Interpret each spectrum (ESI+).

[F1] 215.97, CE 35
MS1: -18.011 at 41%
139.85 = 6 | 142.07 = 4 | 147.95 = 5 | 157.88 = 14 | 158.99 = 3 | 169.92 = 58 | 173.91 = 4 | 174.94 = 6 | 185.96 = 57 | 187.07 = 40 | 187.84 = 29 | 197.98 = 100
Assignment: Likely inorganic or metal-containing ion. Retention time: 6362 s.

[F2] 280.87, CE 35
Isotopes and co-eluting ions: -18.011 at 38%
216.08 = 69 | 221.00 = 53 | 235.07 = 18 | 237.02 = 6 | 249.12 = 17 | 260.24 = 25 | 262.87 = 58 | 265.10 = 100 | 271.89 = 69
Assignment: Likely inorganic or metal-containing ion. This scan alone may not settle the call. Retention time: 6366 s.

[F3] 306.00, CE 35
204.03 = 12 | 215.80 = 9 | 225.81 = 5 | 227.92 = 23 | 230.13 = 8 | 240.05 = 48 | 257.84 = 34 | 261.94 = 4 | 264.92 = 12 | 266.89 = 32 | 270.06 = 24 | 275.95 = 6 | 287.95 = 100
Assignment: Likely inorganic or metal-containing ion. Retention time: 6367 s.

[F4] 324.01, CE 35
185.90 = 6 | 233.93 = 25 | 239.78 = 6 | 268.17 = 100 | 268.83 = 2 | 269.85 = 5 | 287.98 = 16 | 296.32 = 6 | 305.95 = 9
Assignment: Likely inorganic or metal-containing ion. Retention time: 6371 s.

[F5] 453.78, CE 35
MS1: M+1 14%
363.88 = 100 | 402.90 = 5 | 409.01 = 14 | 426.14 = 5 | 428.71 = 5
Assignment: Likely inorganic or metal-containing ion. Retention time: 6379 s.

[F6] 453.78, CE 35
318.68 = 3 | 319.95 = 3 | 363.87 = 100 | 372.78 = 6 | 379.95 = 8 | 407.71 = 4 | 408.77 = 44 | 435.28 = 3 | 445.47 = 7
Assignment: Likely inorganic or metal-containing ion. Retention time: 6382 s.

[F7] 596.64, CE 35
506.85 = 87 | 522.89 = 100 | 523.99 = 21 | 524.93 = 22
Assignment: Likely inorganic or metal-containing ion. Retention time: 6386 s.

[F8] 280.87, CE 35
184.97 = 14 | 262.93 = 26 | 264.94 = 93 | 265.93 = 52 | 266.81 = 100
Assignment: Likely inorganic or metal-containing ion. Retention time: 6388 s.

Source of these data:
Listed for the study as a whole: food metagenome, blank sample
MS platform: LTQ-FT (Thermo Fisher Scientific)
This injection: organism: food metagenome; food: Honey
Title: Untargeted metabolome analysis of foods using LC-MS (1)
